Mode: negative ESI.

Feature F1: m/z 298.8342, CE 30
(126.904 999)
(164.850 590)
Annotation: Likely inorganic or metal-containing ion. A better scan would help confirm this. RT 719 s.

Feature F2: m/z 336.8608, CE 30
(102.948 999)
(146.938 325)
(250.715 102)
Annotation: Likely inorganic or metal-containing ion. RT 720 s.

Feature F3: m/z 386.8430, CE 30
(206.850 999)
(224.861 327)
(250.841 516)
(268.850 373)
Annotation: Likely inorganic or metal-containing ion. RT 705 s.

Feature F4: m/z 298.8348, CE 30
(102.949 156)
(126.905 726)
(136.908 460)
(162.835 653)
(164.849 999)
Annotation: Likely inorganic or metal-containing ion. RT 708 s.

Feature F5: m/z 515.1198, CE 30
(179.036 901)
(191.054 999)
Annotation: Composition C25H23O12-; not identified further. A better scan would help confirm this. RT 688 s.

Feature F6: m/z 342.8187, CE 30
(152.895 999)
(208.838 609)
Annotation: Likely inorganic or metal-containing ion. A better scan would help confirm this. RT 703 s.

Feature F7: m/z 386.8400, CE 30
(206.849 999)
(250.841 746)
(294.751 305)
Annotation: Likely inorganic or metal-containing ion. A better scan would help confirm this. RT 720 s.

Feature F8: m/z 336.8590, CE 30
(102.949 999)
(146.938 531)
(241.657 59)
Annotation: Likely inorganic or metal-containing ion. RT 707 s.

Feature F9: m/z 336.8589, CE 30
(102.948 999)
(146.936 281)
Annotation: Likely inorganic or metal-containing ion. RT 717 s.

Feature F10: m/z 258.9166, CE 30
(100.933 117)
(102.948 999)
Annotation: Likely inorganic or metal-containing ion. A better scan would help confirm this. RT 704 s.

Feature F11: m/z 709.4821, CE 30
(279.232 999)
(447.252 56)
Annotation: Ion C40H70O8P-, likely [M-H]- of C40H71O8P; structure open. Class: Glycerophospholipids. RT 665 s.
Annotated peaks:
- 447.252: C22H40O7P-
- 279.232: C18H31O2-
Candidates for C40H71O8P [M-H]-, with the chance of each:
- CCC=CCC=CCC=CCCCCCCCC(=O)OC(COC(=O)CCCCCCCC=CCCCCCCCC)COP(=O)(O)OC, p=0.25
- CCC=CCC=CCC=CCCCCCCCCCC(=O)OC(COC(=O)CCCCCCCC=CCCCCCC)COP(=O)(O)OC, p=0.07
- CCCCC=CCC=CCCCCCCCC(=O)OCC(COP(=O)(O)OCC)OC(=O)CCCCCCCC=CCC=CCCCCC, p=0.06
- CCCC=CCC=CCCCCCCCC(=O)OCC(COP(=O)(O)OCCC)OC(=O)CCCCCCCC=CCC=CCCCCC, p=0.04
- none of these, p=0.58

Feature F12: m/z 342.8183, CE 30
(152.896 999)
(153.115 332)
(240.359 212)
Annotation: Likely inorganic or metal-containing ion. A better scan would help confirm this. RT 715 s.

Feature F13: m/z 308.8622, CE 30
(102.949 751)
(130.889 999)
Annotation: Likely inorganic or metal-containing ion. A better scan would help confirm this. RT 731 s.

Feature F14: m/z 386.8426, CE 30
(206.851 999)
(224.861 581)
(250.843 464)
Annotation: Likely inorganic or metal-containing ion. A better scan would help confirm this. RT 695 s.

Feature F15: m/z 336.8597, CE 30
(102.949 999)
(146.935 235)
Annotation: Likely inorganic or metal-containing ion. RT 695 s.

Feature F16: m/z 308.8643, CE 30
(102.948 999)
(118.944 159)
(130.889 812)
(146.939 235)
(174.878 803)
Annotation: Likely inorganic or metal-containing ion. RT 704 s.

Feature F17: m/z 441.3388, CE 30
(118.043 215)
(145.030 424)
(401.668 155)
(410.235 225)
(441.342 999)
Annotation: Ion formula probably C29H45O3-. RT 667 s.

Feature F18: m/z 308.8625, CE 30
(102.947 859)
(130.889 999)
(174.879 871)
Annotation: Likely inorganic or metal-containing ion. RT 721 s.

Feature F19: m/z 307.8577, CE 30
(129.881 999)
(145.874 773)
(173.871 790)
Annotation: Likely inorganic or metal-containing ion. RT 722 s.

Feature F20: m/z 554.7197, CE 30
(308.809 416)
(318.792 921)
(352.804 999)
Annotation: Likely inorganic or metal-containing ion. A better scan would help confirm this. RT 710 s.

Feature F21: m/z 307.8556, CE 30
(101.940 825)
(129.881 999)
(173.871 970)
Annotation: Likely inorganic or metal-containing ion. A better scan would help confirm this. RT 701 s.

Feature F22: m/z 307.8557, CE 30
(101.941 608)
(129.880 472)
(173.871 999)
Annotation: Likely inorganic or metal-containing ion. A better scan would help confirm this. RT 711 s.

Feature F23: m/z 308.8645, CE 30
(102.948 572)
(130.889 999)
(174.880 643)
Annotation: Likely inorganic or metal-containing ion. RT 724 s.

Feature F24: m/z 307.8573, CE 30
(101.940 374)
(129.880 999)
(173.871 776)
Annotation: Likely inorganic or metal-containing ion. A better scan would help confirm this. RT 712 s.

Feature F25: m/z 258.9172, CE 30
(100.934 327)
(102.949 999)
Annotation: Likely inorganic or metal-containing ion. A better scan would help confirm this. RT 725 s.

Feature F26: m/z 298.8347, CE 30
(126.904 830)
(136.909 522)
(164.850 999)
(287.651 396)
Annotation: Likely inorganic or metal-containing ion. RT 698 s.

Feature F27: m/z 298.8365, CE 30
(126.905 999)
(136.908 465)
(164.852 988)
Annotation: Likely inorganic or metal-containing ion. RT 715 s.

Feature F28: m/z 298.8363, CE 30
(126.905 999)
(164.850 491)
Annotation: Likely inorganic or metal-containing ion. A better scan would help confirm this. RT 700 s.

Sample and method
Sample origin: Ipomoea batatas
Acquired on: Shimadzu LCMS-9030
Sample metadata: strain: Jane; extract: 80% methanol; method: reversed-phase C18, negative mode, Shimadzu LCMS-9030 qTOF; material: leaves; sample source: leaves Biological Replication; number: 4
Project: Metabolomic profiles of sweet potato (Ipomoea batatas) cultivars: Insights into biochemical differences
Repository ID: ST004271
